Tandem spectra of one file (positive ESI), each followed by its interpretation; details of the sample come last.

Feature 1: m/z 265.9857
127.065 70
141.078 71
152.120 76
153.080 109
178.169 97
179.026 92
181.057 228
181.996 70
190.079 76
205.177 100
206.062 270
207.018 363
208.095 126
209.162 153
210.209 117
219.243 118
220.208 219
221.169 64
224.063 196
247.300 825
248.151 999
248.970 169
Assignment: Likely inorganic or metal-containing ion. This scan alone may not settle the call. Estimated probability 0.78. tR 89.1 min.

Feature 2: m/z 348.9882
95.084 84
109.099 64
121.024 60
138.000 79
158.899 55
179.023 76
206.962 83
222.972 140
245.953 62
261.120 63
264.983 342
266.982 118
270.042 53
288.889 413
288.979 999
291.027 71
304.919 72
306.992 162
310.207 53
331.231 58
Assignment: Likely inorganic or metal-containing ion. Estimated probability 0.80. tR 89.3 min.

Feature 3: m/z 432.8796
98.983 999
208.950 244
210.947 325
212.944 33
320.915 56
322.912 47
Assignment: Likely inorganic or metal-containing ion. Estimated probability 0.80. tR 89.3 min.

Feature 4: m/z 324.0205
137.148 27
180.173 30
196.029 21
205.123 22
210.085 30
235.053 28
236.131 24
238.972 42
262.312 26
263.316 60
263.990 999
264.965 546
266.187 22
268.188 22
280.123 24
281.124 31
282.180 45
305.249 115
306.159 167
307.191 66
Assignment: Likely inorganic or metal-containing ion. This scan alone may not settle the call. Estimated probability 0.76. tR 89.4 min.

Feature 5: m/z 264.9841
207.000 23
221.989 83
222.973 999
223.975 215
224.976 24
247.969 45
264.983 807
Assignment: Likely inorganic or metal-containing ion. Estimated probability 0.80. tR 89.5 min.

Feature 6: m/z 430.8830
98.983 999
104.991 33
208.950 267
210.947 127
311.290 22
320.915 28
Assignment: Likely inorganic or metal-containing ion. Estimated probability 0.80. tR 89.5 min.

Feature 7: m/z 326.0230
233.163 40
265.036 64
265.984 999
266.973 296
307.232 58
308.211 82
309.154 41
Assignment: Likely inorganic or metal-containing ion. Estimated probability 0.80. tR 89.8 min.

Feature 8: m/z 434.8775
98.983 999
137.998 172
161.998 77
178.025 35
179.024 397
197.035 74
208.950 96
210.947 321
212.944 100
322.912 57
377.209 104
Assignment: Likely inorganic or metal-containing ion. Estimated probability 0.80. tR 90.0 min.

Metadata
Sample origin: Homo sapiens
Mass spectrometer: LTQ Orbitrap Velos
Study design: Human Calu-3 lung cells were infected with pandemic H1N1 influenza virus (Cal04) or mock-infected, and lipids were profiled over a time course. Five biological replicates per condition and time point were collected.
Run details: method: lipidomics LC-MS/MS, positive mode, C18 column, LTQ Orbitrap Velos; material: cultured lung cells, lipid extract; treatment: pandemic H1N1 influenza virus (Cal04); time: 0 h; strain: Calu-3; extract: MPLEx chloroform/methanol, organic phase (lipids)
Project: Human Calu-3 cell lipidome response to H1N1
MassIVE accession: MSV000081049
